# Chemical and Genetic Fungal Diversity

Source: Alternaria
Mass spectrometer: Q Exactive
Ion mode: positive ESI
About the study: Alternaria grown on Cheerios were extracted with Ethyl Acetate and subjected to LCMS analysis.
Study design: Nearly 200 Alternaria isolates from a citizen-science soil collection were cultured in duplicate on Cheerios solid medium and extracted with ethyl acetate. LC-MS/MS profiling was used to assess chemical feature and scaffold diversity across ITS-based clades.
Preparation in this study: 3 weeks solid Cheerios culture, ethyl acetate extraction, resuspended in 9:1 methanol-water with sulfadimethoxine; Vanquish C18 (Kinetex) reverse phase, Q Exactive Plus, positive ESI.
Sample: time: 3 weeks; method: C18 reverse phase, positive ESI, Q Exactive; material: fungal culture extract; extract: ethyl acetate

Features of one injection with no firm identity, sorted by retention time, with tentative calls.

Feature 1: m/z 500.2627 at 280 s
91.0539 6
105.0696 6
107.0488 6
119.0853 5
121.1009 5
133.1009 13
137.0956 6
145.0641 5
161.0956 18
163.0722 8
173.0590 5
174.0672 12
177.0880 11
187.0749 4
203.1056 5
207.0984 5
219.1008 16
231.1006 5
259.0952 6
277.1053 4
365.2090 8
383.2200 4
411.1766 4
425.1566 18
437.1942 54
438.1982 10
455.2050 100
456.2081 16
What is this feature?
Losses from the precursor: C2H7N to 455.2050. By mass alone: 137.0956 C9H13O+, 133.1009 C10H13+, 107.0488 C7H7O+, 105.0696 C8H9+, 91.0539 C7H7+. Tentative formulas, best first: C28H38NO7+, score 0.47.

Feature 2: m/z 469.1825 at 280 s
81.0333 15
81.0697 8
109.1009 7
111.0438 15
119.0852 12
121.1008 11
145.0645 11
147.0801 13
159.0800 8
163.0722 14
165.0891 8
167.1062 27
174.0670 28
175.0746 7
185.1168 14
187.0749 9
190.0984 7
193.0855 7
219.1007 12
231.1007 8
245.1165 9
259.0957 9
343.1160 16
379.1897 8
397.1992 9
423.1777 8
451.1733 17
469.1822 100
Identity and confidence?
Ion C24H30NaO8+, likely [M+Na]+ of C24H30O8; structure open. This scan alone may not settle the call. Estimated probability 0.88.
Peak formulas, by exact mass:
- 81.0333: C5H5O+
- 81.0697: C6H9+
- 109.1009: C8H13+
- 111.0438: C6H7O2+
- 119.0852: C9H11+
- 121.1008: C9H13+
- 145.0645: C10H9O+
- 147.0801: C10H11O+
- 159.0800: C11H11O+
- 163.0722: C8H12NaO2+
- 165.0891: C8H14NaO2+
- 167.1062: C10H15O2+
- 174.0670: C11H10O2+•
- 175.0746: C11H11O2+
- 185.1168: C10H17O3+
- 187.0749: C12H11O2+
- 190.0984: C12H14O2+•
- 193.0855: C11H13O3+
- 219.1007: C13H15O3+
- 231.1007: C14H15O3+
- 245.1165: C15H17O3+
- 259.0957: C15H15O4+
- 343.1160: C19H19O6+
- 423.1777: C23H28NaO6+
- 469.1822: precursor

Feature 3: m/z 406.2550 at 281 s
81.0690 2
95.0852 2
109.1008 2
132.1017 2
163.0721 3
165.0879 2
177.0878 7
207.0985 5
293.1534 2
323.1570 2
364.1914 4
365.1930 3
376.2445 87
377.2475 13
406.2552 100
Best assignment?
Best ion formula, uncertain: C21H37NNaO5+. Estimated probability 0.82.
Peak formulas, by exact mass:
- 177.0878: C9H14NaO2+
- 207.0985: C10H16NaO3+
- 376.2445: C20H35NNaO4+
- 406.2552: precursor

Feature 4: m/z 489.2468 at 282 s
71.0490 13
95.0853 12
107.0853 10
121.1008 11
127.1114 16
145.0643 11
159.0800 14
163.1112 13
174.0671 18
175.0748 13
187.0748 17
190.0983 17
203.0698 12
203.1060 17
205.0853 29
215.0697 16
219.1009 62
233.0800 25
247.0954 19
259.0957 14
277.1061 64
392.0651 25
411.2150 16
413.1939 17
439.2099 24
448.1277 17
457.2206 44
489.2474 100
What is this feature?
Best ion formula, uncertain: C27H37O8+. Another ion of the same compound would help confirm this. Estimated probability 0.69.
Peak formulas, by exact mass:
- 71.0490: C4H7O+
- 95.0853: C7H11+
- 107.0853: C8H11+
- 121.1008: C9H13+
- 127.1114: C8H15O+
- 145.0643: C10H9O+
- 159.0800: C11H11O+
- 163.1112: C11H15O+
- 174.0671: C11H10O2+•
- 175.0748: C11H11O2+
- 187.0748: C12H11O2+
- 190.0983: C12H14O2+•
- 203.0698: C12H11O3+
- 203.1060: C13H15O2+
- 205.0853: C12H13O3+
- 215.0697: C13H11O3+
- 219.1009: C13H15O3+
- 233.0800: C13H13O4+
- 247.0954: C14H15O4+
- 259.0957: C15H15O4+
- 277.1061: C15H17O5+
- 411.2150: C25H31O5+
- 413.1939: C24H29O6+
- 439.2099: C26H31O6+
- 457.2206: C26H33O7+
- 489.2474: precursor

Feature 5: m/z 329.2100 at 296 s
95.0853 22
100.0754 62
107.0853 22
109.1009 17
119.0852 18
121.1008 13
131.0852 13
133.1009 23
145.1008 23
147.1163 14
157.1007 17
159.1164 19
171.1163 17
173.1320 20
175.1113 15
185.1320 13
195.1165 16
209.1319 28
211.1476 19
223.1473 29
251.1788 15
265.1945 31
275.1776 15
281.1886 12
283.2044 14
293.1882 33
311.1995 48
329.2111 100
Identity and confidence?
Composition C21H29O3+; not identified further. Estimated probability 1.00.
Peak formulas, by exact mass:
- 95.0853: C7H11+
- 107.0853: C8H11+
- 109.1009: C8H13+
- 119.0852: C9H11+
- 121.1008: C9H13+
- 131.0852: C10H11+
- 133.1009: C10H13+
- 145.1008: C11H13+
- 147.1163: C11H15+
- 157.1007: C12H13+
- 159.1164: C12H15+
- 171.1163: C13H15+
- 173.1320: C13H17+
- 175.1113: C12H15O+
- 185.1320: C14H17+
- 195.1165: C15H15+
- 209.1319: C16H17+
- 211.1476: C16H19+
- 223.1473: C17H19+
- 251.1788: C19H23+
- 265.1945: C20H25+
- 281.1886: C20H25O+
- 283.2044: C20H27O+
- 293.1882: C21H25O+
- 311.1995: C21H27O2+
- 329.2111: precursor

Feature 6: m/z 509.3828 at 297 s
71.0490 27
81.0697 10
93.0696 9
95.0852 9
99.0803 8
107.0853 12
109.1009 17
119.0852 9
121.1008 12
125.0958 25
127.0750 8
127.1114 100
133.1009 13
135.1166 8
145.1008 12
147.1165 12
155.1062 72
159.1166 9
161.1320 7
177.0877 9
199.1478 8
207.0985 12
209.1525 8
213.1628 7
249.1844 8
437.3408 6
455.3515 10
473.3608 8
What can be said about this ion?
Ion C30H53O6+, likely [M+H]+ of C30H52O6; structure open. Class: Prenol lipids. Estimated probability 0.84.
Peak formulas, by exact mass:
- 71.0490: C4H7O+
- 81.0697: C6H9+
- 93.0696: C7H9+
- 95.0852: C7H11+
- 99.0803: C6H11O+
- 107.0853: C8H11+
- 109.1009: C8H13+
- 119.0852: C9H11+
- 121.1008: C9H13+
- 125.0958: C8H13O+
- 127.0750: C7H11O2+
- 127.1114: C8H15O+
- 133.1009: C10H13+
- 135.1166: C10H15+
- 145.1008: C11H13+
- 147.1165: C11H15+
- 155.1062: C9H15O2+
- 159.1166: C12H15+
- 161.1320: C12H17+
- 199.1478: C15H19+
- 209.1525: C13H21O2+
- 213.1628: C16H21+
- 249.1844: C16H25O2+
- 437.3408: C30H45O2+
- 455.3515: C30H47O3+
- 473.3608: C30H49O4+

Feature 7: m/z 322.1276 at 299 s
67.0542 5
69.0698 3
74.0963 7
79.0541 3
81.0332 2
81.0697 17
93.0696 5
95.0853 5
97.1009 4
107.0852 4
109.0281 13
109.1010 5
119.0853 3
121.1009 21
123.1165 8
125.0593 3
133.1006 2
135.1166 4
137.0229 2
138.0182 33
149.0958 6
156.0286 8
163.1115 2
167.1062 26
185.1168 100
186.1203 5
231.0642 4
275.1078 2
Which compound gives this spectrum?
Best ion formula, uncertain: C16H20NO6+. Estimated probability 0.60.
Peak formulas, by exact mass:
- 67.0542: C5H7+
- 74.0963: C4H12N+
- 81.0697: C6H9+
- 93.0696: C7H9+
- 95.0853: C7H11+
- 107.0852: C8H11+
- 109.0281: C6H5O2+
- 109.1010: C8H13+
- 121.1009: C9H13+
- 123.1165: C9H15+
- 135.1166: C10H15+
- 138.0182: C6H4NO3+
- 149.0958: C10H13O+
- 156.0286: C6H6NO4+
- 167.1062: C10H15O2+
- 185.1168: C10H17O3+
- 231.0642: C13H11O4+

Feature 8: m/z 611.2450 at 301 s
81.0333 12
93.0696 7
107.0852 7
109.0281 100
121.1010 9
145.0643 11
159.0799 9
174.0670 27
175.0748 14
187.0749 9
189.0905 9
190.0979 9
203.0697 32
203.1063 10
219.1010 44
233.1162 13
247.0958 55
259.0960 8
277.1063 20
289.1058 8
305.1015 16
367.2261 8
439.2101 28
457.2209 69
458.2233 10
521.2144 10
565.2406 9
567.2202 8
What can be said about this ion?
By mass alone: 121.1010 C9H13+, 109.0281 C6H5O2+, 107.0852 C8H11+, 93.0696 C7H9+, 81.0333 C5H5O+. Tentative formulas, best first: C33H39O11+, score 0.33; C31H40NaO11+, score 0.21; C28H39N2O13+, score 0.16.

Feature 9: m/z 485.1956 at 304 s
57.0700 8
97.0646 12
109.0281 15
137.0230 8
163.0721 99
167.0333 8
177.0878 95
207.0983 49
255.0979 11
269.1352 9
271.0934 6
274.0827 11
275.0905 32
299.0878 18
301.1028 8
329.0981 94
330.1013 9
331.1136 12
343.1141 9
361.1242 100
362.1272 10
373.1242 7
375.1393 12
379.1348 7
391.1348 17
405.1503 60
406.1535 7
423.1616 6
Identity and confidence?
By mass alone: 109.0281 C6H5O2+, 97.0646 C6H9O+, 57.0700 C4H9+.

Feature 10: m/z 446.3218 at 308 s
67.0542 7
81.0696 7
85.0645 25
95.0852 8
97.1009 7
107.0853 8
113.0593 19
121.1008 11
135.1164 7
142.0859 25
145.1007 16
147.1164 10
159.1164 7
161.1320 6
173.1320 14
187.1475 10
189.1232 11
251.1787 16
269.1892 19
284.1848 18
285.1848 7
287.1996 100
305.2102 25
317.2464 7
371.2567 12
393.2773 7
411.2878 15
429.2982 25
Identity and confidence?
Tentative formulas, best first: C22H44N3O6+, score 0.70. If right, neutral C22H43N3O6, [M+H]+. If C22H44N3O6+: assigned ions: 317.2464 C21H33O2+, 305.2102 C19H29O3+, 287.1996 C19H27O2+, 285.1848 C19H25O2+, 284.1848 C15H26NO4+, 269.1892 C19H25O+, 189.1232 C8H17N2O3+, 187.1475 C14H19+, 173.1320 C13H17+, 161.1320 C12H17+, 159.1164 C12H15+, 147.1164 C11H15+, 145.1007 C11H13+, 142.0859 C7H12NO2+, 135.1164 C10H15+, 121.1008 C9H13+, 113.0593 C6H9O2+, 107.0853 C8H11+, 97.1009 C7H13+, 95.0852 C7H11+, 85.0645 C5H9O+, 81.0696 C6H9+, 67.0542 C5H7+.

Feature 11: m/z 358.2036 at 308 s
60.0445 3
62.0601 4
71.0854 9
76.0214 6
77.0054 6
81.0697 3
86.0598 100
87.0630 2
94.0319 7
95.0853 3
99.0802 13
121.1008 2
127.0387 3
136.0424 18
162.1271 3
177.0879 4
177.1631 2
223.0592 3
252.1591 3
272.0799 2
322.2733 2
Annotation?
Best ion formula, uncertain: C18H32NO4S+. Estimated probability 0.84.
Peak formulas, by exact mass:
- 71.0854: C5H11+
- 76.0214: C2H6NS+
- 77.0054: C2H5OS+
- 86.0598: C4H8NO+
- 94.0319: C2H8NOS+
- 99.0802: C6H11O+
- 136.0424: C4H10NO2S+

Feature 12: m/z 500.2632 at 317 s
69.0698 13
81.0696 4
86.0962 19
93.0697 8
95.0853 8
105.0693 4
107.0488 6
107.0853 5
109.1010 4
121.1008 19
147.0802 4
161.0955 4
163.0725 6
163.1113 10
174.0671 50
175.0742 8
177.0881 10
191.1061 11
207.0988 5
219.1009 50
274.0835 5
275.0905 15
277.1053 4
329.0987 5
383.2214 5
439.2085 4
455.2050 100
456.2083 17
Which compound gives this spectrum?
Losses from the precursor: C2H7N to 455.2050. By mass alone: 163.1113 C11H15O+, 121.1008 C9H13+, 107.0488 C7H7O+, 95.0853 C7H11+, 93.0697 C7H9+, 86.0962 C5H12N+, 69.0698 C5H9+. Often a marker: 86.0962 (leucine or isoleucine immonium); isomers are possible.

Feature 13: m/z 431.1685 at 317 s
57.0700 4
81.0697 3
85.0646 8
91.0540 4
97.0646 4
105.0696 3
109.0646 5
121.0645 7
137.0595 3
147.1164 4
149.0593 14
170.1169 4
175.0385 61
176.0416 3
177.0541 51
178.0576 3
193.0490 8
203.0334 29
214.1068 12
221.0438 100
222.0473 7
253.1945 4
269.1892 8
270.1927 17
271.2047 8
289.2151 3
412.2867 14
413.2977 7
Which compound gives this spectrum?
Ion C23H27O8+, likely [M+H]+ of C23H26O8; structure open. Estimated probability 0.76.
Peak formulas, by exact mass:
- 85.0646: C5H9O+
- 91.0540: C7H7+
- 109.0646: C7H9O+
- 121.0645: C8H9O+
- 147.1164: C11H15+
- 149.0593: C9H9O2+
- 175.0385: C10H7O3+
- 177.0541: C10H9O3+
- 193.0490: C10H9O4+
- 203.0334: C11H7O4+
- 221.0438: C11H9O5+
- 269.1892: C19H25O+

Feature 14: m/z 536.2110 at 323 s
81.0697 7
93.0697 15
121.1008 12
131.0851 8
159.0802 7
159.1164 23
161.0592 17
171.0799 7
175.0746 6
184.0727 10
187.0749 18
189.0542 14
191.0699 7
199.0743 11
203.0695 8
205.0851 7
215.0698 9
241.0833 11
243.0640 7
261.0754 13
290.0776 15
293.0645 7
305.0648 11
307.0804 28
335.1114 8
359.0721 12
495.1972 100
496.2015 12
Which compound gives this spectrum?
Best ion formula, uncertain: C26H34NO11+. Estimated probability 0.56.
Peak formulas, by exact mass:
- 81.0697: C6H9+
- 93.0697: C7H9+
- 121.1008: C9H13+
- 131.0851: C10H11+
- 159.0802: C11H11O+
- 159.1164: C12H15+
- 161.0592: C10H9O2+
- 171.0799: C12H11O+
- 175.0746: C11H11O2+
- 184.0727: C9H12O4+•
- 187.0749: C12H11O2+
- 189.0542: C11H9O3+
- 191.0699: C11H11O3+
- 199.0743: C13H11O2+
- 203.0695: C12H11O3+
- 205.0851: C12H13O3+
- 215.0698: C13H11O3+
- 243.0640: C14H11O4+
- 261.0754: C14H13O5+
- 290.0776: C15H14O6+•
- 293.0645: C14H13O7+
- 305.0648: C15H13O7+
- 307.0804: C15H15O7+
- 335.1114: C17H19O7+

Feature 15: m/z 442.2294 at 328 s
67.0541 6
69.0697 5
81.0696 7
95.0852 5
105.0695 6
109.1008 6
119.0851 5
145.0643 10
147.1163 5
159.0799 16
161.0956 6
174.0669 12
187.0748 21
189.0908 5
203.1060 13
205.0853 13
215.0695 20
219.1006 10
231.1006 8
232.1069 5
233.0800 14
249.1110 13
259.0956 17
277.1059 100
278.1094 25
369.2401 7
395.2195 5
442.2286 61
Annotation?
By mass alone: 147.1163 C11H15+, 109.1008 C8H13+, 105.0695 C8H9+, 81.0696 C6H9+, 67.0541 C5H7+.

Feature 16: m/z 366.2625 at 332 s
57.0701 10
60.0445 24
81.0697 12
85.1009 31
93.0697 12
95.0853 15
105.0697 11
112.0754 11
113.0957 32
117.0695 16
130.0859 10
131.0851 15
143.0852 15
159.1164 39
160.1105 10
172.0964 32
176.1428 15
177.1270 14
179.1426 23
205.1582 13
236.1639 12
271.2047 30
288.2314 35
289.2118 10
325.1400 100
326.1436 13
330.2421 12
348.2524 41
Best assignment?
Best ion formula, uncertain: C21H36NO4+. Estimated probability 0.87.
Peak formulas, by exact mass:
- 57.0701: C4H9+
- 81.0697: C6H9+
- 85.1009: C6H13+
- 93.0697: C7H9+
- 95.0853: C7H11+
- 105.0697: C8H9+
- 113.0957: C7H13O+
- 117.0695: C9H9+
- 131.0851: C10H11+
- 143.0852: C11H11+
- 159.1164: C12H15+
- 172.0964: C8H14NO3+
- 176.1428: C12H18N+
- 177.1270: C12H17O+
- 179.1426: C12H19O+
- 205.1582: C14H21O+
- 236.1639: C14H22NO2+
- 271.2047: C19H27O+
- 288.2314: C19H30NO+
- 330.2421: C21H32NO2+
- 348.2524: C21H34NO3+

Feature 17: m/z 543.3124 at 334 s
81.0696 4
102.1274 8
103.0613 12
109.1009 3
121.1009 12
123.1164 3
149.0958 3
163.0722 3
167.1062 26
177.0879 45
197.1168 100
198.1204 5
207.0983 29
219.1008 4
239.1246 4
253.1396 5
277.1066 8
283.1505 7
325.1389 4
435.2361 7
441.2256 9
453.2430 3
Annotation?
By mass alone: 121.1009 C9H13+, 102.1274 C6H16N+.

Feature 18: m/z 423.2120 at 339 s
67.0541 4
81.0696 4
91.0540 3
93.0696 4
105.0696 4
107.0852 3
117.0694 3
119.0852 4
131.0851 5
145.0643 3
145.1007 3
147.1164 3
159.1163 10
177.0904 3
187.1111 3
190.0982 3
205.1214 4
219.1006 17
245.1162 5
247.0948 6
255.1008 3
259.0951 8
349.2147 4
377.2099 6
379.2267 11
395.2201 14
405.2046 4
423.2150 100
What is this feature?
By mass alone: 159.1163 C12H15+, 147.1164 C11H15+, 145.1007 C11H13+, 131.0851 C10H11+, 119.0852 C9H11+, 117.0694 C9H9+, 107.0852 C8H11+, 105.0696 C8H9+, 93.0696 C7H9+, 91.0540 C7H7+, 81.0696 C6H9+, 67.0541 C5H7+. Often a marker: 91.0540 (benzyl or tropylium); isomers are possible.

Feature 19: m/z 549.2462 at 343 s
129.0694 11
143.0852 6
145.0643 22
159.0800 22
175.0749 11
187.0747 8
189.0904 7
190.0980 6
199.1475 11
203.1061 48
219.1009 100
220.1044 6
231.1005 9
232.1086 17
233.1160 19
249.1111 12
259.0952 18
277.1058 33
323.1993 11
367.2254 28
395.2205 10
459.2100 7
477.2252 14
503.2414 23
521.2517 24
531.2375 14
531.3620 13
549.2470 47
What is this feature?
Losses from the precursor: CO to 521.2517, CH2O2 to 503.2414. Tentative formulas, best first: C32H37O8+, score 0.89. If C32H37O8+: peaks explained: 531.2375 C32H35O7+, 521.2517 C31H37O7+, 503.2414 C31H35O6+, 477.2252 C29H33O6+, 395.2205 C25H31O4+, 367.2254 C24H31O3+, 323.1993 C22H27O2+, 277.1058 C15H17O5+, 259.0952 C15H15O4+, 249.1111 C14H17O4+, 233.1160 C14H17O3+, 231.1005 C14H15O3+, 219.1009 C13H15O3+, 203.1061 C13H15O2+, 199.1475 C15H19+, 189.0904 C12H13O2+, 187.0747 C12H11O2+, 175.0749 C11H11O2+, 159.0800 C11H11O+, 145.0643 C10H9O+, 143.0852 C11H11+, 129.0694 C10H9+.
